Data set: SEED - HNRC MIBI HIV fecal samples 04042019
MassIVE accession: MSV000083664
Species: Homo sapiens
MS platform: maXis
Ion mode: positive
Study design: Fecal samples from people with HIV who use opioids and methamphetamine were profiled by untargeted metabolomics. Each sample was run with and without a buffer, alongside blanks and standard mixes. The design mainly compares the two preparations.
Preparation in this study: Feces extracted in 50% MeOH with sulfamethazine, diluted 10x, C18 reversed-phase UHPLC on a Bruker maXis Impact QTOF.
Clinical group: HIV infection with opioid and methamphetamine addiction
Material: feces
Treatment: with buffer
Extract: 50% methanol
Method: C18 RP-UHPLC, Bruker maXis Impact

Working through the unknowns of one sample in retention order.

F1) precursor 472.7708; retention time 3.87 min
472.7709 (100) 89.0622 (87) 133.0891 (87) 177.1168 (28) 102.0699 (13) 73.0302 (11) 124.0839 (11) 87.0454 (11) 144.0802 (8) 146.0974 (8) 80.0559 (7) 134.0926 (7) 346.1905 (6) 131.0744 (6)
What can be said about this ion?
Small ions: 146.0974 C10H12N+, 87.0454 C4H7O2+.

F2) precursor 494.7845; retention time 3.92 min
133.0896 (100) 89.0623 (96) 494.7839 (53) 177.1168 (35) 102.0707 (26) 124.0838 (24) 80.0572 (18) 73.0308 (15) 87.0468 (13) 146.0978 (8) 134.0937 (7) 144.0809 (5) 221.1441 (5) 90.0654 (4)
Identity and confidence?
Small ions: 146.0978 C10H12N+, 144.0809 C10H10N+.

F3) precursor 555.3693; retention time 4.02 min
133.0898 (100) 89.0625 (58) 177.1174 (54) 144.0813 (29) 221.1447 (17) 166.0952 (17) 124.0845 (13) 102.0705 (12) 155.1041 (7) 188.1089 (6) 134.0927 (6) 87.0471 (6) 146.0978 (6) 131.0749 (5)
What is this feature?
Small ions: 146.0978 C10H12N+, 144.0813 C10H10N+.

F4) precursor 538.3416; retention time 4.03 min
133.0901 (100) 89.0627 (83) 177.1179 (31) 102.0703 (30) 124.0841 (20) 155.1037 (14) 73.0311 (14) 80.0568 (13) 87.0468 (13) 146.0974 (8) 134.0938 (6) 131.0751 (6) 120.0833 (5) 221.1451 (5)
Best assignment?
Tentative composition C29H48NO8+. This scan alone may not settle the call. Much of the strong signal is not assigned to this ion.

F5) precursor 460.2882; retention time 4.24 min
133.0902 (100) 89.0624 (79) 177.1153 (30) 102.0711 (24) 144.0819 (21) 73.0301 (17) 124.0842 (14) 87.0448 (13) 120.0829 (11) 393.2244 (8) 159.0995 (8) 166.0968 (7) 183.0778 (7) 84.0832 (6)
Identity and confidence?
Small ions: 144.0819 C10H10N+, 87.0448 C4H7O2+.

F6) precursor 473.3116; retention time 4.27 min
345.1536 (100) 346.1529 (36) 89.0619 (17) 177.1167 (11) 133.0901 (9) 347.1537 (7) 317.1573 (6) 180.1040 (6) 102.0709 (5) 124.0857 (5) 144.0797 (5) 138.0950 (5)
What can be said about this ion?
Tentative composition C25H45O8+.
Peaks:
  345.1536 = C16H25O8+

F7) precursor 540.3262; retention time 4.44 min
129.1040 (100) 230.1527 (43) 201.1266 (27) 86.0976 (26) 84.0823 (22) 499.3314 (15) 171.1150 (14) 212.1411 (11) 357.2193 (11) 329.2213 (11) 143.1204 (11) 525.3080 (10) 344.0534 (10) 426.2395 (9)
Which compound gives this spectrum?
Small ions: 86.0976 C5H12N+, 84.0823 C5H10N+. Often a marker: 86.0976 (leucine or isoleucine immonium), 84.0823 (lysine or pipecolate immonium); isomers are possible.

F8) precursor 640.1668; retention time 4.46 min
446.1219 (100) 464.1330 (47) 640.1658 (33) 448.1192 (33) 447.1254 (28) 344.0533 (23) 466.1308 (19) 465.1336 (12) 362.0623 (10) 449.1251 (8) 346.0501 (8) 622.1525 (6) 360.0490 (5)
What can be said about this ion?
Tentative formulas, best first: C31H30NO14+, score 0.66. If C31H30NO14+: fragment formulas: 622.1525 C31H28NO13+, 466.1308 C28H20NO6+, 464.1330 C25H22NO8+, 448.1192 C28H18NO5+. Precursor loses C6H8O6 to 464.1330.

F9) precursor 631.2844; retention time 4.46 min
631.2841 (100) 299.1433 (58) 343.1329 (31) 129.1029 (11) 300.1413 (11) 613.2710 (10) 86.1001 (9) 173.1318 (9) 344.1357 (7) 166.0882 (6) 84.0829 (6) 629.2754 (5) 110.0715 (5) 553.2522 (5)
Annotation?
Tentative formulas, best first: C35H41FN4O4P+, score 0.50.

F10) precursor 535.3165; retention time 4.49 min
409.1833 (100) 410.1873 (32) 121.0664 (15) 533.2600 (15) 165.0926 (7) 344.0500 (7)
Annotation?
Tentative composition C26H47O11+. This scan alone may not settle the call. Much of the strong signal is not assigned to this ion.

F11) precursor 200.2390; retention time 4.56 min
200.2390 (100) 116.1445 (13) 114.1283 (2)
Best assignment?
Ion formula C13H30N+; adduct and structure open.
Peaks:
  114.1283 = C7H16N+ (C6H14 lost)
  116.1445 = C7H18N+ (C6H12 lost)
  200.2390 = precursor

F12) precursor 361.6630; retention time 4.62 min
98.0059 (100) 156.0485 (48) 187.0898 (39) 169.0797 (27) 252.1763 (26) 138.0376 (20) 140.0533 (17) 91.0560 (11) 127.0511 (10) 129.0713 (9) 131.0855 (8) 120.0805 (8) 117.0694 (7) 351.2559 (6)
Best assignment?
Small ions: 129.0713 C10H9+.

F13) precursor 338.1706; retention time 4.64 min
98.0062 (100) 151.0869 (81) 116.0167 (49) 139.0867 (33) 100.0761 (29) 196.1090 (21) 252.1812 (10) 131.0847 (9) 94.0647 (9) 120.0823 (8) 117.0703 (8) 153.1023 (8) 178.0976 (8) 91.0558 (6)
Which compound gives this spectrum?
Small ions: 120.0823 C8H10N+, 117.0703 C9H9+, 91.0558 C7H7+.

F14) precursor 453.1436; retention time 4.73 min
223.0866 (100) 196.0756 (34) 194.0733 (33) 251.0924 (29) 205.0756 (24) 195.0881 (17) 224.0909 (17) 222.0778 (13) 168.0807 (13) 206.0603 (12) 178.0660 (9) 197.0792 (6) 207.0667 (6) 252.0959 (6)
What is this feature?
Tentatively CCCCc1nc(Cl)c(C(=O)O)n1Cc1ccc(-c2ccc(O)cc2-c2nn[nH]n2)cc1 or a related isomer (C22H21ClN6O3, [M+H]+).
Peaks:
  168.0807 = C12H10N+
  178.0660 = C13H8N+
  195.0881 = C8H11N4O2+
  206.0603 = C14H8NO+
  207.0667 = C12H7N4+
  222.0778 = C12H8N5+
Chance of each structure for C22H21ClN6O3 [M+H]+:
  0.09 CCCCc1nc(Cl)c(C(=O)O)n1Cc1ccc(-c2ccccc2-c2nn[nH]n2)c(O)c1 (in silico)
  0.08 CCCCc1nc(Cl)c(C(=O)O)n1Cc1ccc(-c2ccc(O)cc2-c2nn[nH]n2)cc1
  0.04 CCCCc1nc(Cl)c(C(=O)O)n1Cc1ccc(-c2cc(O)ccc2-c2nn[nH]n2)cc1 (in silico)
  0.79 none of these

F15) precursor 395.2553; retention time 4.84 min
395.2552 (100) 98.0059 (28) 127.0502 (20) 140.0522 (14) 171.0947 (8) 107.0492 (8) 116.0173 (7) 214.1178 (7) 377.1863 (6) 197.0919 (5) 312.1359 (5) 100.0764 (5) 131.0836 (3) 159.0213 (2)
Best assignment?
Unknown.

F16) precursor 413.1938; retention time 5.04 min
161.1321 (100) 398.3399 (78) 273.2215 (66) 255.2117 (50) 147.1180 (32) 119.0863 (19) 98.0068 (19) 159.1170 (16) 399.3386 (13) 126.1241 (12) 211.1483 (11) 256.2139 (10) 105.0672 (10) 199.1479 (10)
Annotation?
Small ions: 159.1170 C12H15+, 147.1180 C11H15+, 119.0863 C9H11+.

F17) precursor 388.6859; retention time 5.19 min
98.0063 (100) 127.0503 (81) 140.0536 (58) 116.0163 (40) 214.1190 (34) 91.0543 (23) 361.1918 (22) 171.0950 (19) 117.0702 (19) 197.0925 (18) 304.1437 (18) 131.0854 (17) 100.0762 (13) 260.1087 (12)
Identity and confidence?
Small ions: 117.0702 C9H9+, 91.0543 C7H7+. Often a marker: 91.0543 (benzyl or tropylium); isomers are possible.

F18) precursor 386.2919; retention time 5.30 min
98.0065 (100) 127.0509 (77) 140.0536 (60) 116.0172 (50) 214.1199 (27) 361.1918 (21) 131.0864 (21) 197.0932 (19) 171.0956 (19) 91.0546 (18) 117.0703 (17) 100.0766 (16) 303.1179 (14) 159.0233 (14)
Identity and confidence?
Tentative composition C21H40NO5+. This scan alone may not settle the call. Much of the strong signal is not assigned to this ion.

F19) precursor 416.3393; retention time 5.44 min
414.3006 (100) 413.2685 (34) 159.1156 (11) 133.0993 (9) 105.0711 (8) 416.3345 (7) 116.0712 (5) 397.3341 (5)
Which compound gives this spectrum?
Small ions: 116.0712 C5H10NO2+, 105.0711 C8H9+.

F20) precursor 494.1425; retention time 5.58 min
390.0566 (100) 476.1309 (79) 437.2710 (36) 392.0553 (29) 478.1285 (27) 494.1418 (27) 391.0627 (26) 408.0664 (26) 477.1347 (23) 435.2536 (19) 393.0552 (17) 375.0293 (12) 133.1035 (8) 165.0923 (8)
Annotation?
Precursor loses H2O to 476.1309.

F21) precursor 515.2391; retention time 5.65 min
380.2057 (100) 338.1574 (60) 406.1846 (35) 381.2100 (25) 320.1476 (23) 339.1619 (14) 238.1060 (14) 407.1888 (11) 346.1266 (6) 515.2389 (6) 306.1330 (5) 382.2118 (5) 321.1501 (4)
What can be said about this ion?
Ion C31H32FN2O4+, likely [M+H]+ of C31H31FN2O4; structure open.
Peaks:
  238.1060 = C12H16NO4+
  320.1476 = C21H19FNO+
  346.1266 = C22H17FNO2+
  380.2057 = C24H27FNO2+
  515.2389 = precursor
Chance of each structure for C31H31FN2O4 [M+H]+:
  0.16 CC(C)c1c(C(=O)Nc2ccc(O)cc2)c(-c2ccccc2)c(-c2ccc(F)cc2)n1CCCCC(=O)O (in silico)
  0.84 none of these

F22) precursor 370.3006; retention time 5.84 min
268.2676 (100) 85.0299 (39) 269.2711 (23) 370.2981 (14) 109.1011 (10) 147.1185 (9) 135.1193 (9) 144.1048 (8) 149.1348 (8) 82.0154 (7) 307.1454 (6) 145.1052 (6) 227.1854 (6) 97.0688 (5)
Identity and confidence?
Small ions: 147.1185 C11H15+, 85.0299 C4H5O2+.

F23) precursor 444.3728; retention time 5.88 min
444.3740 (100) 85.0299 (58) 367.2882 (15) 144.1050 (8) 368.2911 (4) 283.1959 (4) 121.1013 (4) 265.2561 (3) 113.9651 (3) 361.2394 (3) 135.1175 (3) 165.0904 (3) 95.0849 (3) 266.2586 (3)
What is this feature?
Small ions: 135.1175 C10H15+, 121.1013 C9H13+, 85.0299 C4H5O2+.

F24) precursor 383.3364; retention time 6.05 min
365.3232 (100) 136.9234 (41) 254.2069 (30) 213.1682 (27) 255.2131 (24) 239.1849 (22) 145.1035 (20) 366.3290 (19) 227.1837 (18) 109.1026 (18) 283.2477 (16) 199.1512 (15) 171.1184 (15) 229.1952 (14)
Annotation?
Small ions: 171.1184 C13H15+, 109.1026 C8H13+.

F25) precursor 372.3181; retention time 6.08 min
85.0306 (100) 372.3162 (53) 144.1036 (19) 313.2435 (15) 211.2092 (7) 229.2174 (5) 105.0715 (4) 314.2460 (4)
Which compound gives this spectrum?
Precursor loses C3H9N to 313.2435. Small ions: 144.1036 C7H14NO2+.

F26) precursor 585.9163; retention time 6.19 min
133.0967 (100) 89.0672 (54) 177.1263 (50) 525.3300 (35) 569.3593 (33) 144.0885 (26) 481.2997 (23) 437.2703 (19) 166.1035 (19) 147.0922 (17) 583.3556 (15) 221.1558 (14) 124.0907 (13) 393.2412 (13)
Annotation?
Small ions: 133.0967 C5H13N2O2+.

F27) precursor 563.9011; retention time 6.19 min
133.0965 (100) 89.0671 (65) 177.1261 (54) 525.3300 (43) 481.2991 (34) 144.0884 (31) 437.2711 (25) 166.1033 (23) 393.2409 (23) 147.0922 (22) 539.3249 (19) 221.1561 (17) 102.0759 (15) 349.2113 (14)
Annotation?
Small ions: 133.0965 C5H13N2O2+.

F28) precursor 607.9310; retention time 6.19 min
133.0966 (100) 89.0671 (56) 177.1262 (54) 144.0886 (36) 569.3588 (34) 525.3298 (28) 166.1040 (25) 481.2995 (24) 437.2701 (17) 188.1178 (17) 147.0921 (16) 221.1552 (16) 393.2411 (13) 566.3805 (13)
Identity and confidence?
Small ions: 133.0966 C5H13N2O2+.

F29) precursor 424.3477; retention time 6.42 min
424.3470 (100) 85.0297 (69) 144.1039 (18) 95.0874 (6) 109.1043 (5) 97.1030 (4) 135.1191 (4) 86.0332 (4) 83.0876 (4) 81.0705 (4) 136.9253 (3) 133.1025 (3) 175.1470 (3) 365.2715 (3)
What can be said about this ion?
Small ions: 85.0297 C4H5O2+, 81.0705 C6H9+.
